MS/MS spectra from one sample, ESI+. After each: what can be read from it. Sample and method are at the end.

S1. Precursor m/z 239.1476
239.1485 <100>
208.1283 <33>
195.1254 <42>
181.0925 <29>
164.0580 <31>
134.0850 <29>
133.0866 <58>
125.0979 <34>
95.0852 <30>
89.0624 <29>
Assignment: Best ion formula, uncertain: C10H23O6+. This spectrum alone may not be enough to confirm it. Much of the strong signal is not assigned to this ion. RT 0.9 min.

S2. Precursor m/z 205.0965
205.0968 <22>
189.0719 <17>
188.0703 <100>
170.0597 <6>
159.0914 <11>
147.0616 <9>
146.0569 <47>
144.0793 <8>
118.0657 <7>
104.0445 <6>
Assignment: Ion C11H13N2O2+, likely [M+H]+ of C11H12N2O2; structure open. This scan alone may not settle the call. Confidence 0.85. RT 0.9 min.
Candidates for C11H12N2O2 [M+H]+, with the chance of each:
- Tryptophan, NC(Cc1c[nH]c2ccccc12)C(=O)O: 0.21
- 2-(1H-indol-3-ylmethylamino)acetic acid, O=C(O)CNCc1c[nH]c2ccccc12: 0.03
- none of these: 0.76
Peak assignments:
- 205.0968 = C11H13N2O2+ precursor
- 188.0703 = C11H10NO2+ (loss of NH3)
- 170.0597 = C11H8NO+ (loss of H2O + NH3)
- 159.0914 = C10H11N2+ (loss of CH2O2)
- 144.0793 = C10H10N+ (loss of CH3NO2)
- 118.0657 = C8H8N+ (loss of C3H5NO2)

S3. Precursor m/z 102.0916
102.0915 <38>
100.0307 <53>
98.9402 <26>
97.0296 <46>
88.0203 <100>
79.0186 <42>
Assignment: Best ion formula, uncertain: C5H12NO+. This scan alone may not settle the call. Much of the strong signal is not assigned to this ion. RT 1.2 min.

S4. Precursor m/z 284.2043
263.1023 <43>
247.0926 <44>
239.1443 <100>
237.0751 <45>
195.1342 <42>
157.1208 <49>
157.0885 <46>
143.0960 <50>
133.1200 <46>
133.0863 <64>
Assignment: No formula scored well. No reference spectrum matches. RT 1.2 min.

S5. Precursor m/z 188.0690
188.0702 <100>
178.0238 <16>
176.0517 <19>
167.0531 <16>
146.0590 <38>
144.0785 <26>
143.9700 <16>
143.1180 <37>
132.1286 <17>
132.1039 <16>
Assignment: Best ion formula, uncertain: C11H10NO2+. This scan alone may not settle the call. Much of the strong signal is not assigned to this ion. RT 0.9 min.

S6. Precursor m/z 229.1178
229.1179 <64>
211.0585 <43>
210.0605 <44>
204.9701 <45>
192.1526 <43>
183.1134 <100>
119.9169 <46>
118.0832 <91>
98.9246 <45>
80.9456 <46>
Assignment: Best ion formula, uncertain: C10H17N2O4+. This scan alone may not settle the call. Much of the strong signal is not assigned to this ion. RT 1.3 min.

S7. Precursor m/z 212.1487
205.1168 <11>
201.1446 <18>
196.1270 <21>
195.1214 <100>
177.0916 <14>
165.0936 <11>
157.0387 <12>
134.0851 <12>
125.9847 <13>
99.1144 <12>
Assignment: Best ion formula, uncertain: C8H22NO5+. This scan alone may not settle the call. Much of the strong signal is not assigned to this ion. RT 1.2 min.

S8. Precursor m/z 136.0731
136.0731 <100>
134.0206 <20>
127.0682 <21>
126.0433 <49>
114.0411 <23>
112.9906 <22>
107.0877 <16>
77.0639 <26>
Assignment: The ion is C6H11NNaO+. This ion alone may not settle the call. RT 1.0 min.

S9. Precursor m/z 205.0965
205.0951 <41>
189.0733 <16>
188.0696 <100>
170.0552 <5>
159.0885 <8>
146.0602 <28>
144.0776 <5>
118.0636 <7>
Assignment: [M+H]+ of C11H12N2O2; best candidate, uncertain: Tryptophan, NC(Cc1c[nH]c2ccccc12)C(=O)O. Class: Indoles and derivatives. Confidence 0.57. RT 1.4 min.
Candidates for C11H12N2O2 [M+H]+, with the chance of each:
- Tryptophan, NC(Cc1c[nH]c2ccccc12)C(=O)O: 0.57
- none of these: 0.43
Peak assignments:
- 205.0951 = C11H13N2O2+ precursor
- 188.0696 = C11H10NO2+ (loss of NH3)
- 146.0602 = C9H8NO+ (loss of C2H5NO)
- 118.0636 = C8H8N+ (loss of C3H5NO2)

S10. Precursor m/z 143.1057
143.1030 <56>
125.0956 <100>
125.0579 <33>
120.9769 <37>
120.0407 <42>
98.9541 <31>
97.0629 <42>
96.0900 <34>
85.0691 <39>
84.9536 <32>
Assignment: Precursor loses H2O to 125.0956, C2H6O to 97.0629. No formula scored well. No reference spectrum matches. RT 1.1 min.

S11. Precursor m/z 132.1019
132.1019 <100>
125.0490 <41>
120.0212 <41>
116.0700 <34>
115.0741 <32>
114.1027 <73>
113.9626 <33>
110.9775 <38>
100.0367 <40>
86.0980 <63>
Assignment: Ion C6H14NO2+, likely [M+H]+ of C6H13NO2; structure open. Much of the strong signal is not assigned to this ion. RT 0.9 min.

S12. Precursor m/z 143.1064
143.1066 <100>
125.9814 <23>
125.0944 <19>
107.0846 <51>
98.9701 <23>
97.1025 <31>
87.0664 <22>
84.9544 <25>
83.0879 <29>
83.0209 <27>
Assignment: Ion C8H15O2+, likely [M+H]+ of C8H14O2; structure open. RT 1.3 min.

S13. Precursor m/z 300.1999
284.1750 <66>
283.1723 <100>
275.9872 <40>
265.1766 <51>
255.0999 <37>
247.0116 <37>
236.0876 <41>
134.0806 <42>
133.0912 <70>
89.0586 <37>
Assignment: Precursor loses NH3 to 283.1723. Low-mass fragments fit 89.0586 C4H9O2+. Commonly read as 89.0586 (polyethylene glycol unit), though other structures fit. No formula scored well. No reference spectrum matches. RT 1.2 min.

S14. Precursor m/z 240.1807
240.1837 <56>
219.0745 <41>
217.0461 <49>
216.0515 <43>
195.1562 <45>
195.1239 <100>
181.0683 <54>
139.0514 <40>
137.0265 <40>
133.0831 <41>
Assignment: Best ion formula, uncertain: C10H26NO5+. This spectrum alone may not be enough to confirm it. Much of the strong signal is not assigned to this ion. RT 1.0 min.

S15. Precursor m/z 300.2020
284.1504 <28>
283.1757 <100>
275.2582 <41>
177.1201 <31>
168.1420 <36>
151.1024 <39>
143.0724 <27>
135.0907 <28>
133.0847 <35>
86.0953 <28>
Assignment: Precursor loses NH3 to 283.1757. Low-mass fragments fit 135.0907 C8H11N2+, 86.0953 C5H12N+. Commonly read as 86.0953 (leucine or isoleucine immonium), though other structures fit. No formula scored well. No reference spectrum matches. RT 1.3 min.

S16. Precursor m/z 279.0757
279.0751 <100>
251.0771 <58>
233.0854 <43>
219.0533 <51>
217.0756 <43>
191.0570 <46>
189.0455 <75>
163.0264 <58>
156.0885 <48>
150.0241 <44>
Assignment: Best ion formula, uncertain: C16H11N2O3+. RT 1.2 min.

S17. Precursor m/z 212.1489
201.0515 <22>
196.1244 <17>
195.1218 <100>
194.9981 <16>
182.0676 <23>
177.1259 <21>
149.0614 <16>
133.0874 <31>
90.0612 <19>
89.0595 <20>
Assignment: Best ion formula, uncertain: C8H22NO5+. This scan alone may not settle the call. Much of the strong signal is not assigned to this ion. RT 1.2 min.

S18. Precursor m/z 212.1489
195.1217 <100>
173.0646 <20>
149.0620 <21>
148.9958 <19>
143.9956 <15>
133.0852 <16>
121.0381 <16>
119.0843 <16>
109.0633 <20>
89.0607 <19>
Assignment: Best ion formula, uncertain: C8H22NO5+. Much of the strong signal is not assigned to this ion. RT 1.1 min.

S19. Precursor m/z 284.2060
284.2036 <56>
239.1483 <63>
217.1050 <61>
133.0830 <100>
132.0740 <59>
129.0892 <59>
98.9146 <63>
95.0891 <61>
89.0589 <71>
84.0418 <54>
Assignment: Precursor loses C2H7N to 239.1483. No formula scored well. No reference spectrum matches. RT 1.2 min.

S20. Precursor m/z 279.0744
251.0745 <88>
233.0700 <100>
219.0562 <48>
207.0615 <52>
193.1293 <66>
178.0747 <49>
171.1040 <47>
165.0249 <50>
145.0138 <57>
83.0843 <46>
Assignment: Precursor loses CH2O2 to 233.0700. Low-mass fragments fit 145.0138 C5H5O5+, 83.0843 C6H11+. No formula scored well. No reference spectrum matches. RT 1.3 min.

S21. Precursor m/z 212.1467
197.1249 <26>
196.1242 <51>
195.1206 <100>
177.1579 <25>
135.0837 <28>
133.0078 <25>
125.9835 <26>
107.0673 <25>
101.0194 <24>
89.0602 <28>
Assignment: Precursor loses NH3 to 195.1206. No formula scored well. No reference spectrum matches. RT 1.2 min.

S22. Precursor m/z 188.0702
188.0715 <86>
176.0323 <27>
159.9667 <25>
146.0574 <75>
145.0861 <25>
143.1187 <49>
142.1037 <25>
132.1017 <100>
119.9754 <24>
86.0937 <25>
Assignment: Best ion formula, uncertain: C11H10NO2+. Much of the strong signal is not assigned to this ion. RT 0.9 min.

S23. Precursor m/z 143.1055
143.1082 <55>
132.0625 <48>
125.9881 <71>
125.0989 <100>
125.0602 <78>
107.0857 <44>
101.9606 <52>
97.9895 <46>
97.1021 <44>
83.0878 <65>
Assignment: No formula scored well. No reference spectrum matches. RT 1.0 min.

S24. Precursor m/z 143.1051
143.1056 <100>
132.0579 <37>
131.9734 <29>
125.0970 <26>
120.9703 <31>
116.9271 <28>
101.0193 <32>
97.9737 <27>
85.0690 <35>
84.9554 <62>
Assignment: Best ion formula, uncertain: C8H15O2+. This scan alone may not settle the call. Much of the strong signal is not assigned to this ion. RT 1.0 min.

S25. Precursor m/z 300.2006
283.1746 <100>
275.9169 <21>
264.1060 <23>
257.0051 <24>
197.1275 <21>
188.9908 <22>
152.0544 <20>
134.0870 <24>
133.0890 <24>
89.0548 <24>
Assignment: Best ion formula, uncertain: C12H30NO7+. This spectrum alone may not be enough to confirm it. Much of the strong signal is not assigned to this ion. RT 1.0 min.

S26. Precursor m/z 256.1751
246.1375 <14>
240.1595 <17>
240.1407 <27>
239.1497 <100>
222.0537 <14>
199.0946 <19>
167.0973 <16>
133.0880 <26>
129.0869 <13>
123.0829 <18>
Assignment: Precursor loses NH3 to 239.1497. No formula scored well. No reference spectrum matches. RT 1.0 min.

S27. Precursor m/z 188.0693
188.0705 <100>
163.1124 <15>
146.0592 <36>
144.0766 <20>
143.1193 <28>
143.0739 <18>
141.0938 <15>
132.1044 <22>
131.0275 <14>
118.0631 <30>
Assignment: Best ion formula, uncertain: C11H10NO2+. Much of the strong signal is not assigned to this ion. RT 1.0 min.

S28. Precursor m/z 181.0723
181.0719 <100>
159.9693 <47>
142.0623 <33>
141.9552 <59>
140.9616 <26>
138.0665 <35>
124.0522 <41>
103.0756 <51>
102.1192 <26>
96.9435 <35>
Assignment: Best ion formula, uncertain: C7H9N4O2+. This spectrum alone may not be enough to confirm it. RT 1.0 min.

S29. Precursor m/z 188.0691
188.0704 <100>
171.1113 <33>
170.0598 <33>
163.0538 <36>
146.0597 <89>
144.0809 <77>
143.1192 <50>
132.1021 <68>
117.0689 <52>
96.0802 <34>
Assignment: Best ion formula, uncertain: C11H10NO2+. Much of the strong signal is not assigned to this ion. RT 0.9 min.

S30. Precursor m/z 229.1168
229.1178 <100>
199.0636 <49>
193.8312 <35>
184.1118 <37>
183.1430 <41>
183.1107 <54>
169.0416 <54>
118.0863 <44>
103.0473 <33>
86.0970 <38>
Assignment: Best ion formula, uncertain: C10H17N2O4+. This scan alone may not settle the call. RT 1.2 min.

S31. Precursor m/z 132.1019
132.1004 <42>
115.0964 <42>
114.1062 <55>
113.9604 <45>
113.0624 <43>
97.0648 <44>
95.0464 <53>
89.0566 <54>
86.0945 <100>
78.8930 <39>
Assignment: The ion is C6H14NO2+. Much of the strong signal is not assigned to this ion. RT 1.0 min.

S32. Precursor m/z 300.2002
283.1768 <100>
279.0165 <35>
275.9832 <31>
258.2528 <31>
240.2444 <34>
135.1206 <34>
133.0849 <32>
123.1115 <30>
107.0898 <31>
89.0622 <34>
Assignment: Best ion formula, uncertain: C12H30NO7+. This spectrum alone may not be enough to confirm it. Much of the strong signal is not assigned to this ion. RT 0.9 min.

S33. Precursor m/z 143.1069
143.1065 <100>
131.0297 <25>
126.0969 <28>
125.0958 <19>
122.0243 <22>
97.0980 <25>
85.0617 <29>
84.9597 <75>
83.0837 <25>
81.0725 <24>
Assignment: Ion C8H15O2+, likely [M+H]+ of C8H14O2; structure open. Much of the strong signal is not assigned to this ion. RT 1.1 min.

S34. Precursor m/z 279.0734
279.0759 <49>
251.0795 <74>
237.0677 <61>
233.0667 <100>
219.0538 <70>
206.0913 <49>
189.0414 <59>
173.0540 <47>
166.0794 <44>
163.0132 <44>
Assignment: Precursor loses CO to 251.0795, CH2O2 to 233.0667, C2H4O2 to 219.0538. Low-mass fragments fit 173.0540 C6H9N2O4+. No formula scored well. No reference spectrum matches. RT 1.3 min.

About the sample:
Sample origin: Homo sapiens
Acquired on: maXis
Material: skin swab, thumb
Clinical group: healthy
Method: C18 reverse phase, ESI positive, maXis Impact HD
Extract: ethanol-water (1:1)
Title: Forensic study, swabs of hands and objects, 80 volunteers.
